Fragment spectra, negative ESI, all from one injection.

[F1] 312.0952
52.907:1,
134.046:100 C5H4N5-,
266.089:5
Call: Tentatively Adenosine, Nc1ncnc2c1ncn2C1OC(CO)C(O)C1O or a related isomer (C10H13N5O4, [M+HCOO]-). (p = 0.52). Eluted at 4.8 min. Energy setting: 30.
Ranked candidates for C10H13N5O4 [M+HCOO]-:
- Adenosine, Nc1ncnc2c1ncn2C1OC(CO)C(O)C1O 0.37
- 2-(hydroxymethyl)-5-(2-imino-1H-purin-9-yl)oxolane-3,4-diol, N=c1nc2c(c[nH]1)ncn2C1OC(CO)C(O)C1O 0.08
- Nc1nncc2c1ncn2C1OC(CO)C(O)C1O 0.06
- something else 0.49

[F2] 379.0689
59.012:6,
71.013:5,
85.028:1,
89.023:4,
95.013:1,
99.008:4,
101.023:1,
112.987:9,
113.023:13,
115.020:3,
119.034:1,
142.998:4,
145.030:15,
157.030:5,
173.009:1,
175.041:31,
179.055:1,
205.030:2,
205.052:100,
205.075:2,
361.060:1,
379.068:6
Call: Formula candidates: C14H19O10S- 0.23. Fragments with one fitting formula: 113.023 C5H5O3-, 59.012 C2H3O2-. Eluted at 4.8 min. Energy setting: 30.

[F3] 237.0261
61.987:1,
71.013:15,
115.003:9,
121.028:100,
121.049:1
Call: Tentative composition C7H9O9-. Another ion of the same compound would help confirm this. The spectrum may be mixed. Eluted at 4.9 min. Energy setting: 30.

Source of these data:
Species: Arabidopsis thaliana
Instrument: Thermo Q Exactive HF hybrid Orbitrap
This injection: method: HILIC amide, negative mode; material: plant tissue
Study: Arabidopsis Nit1 knockout metabolomics
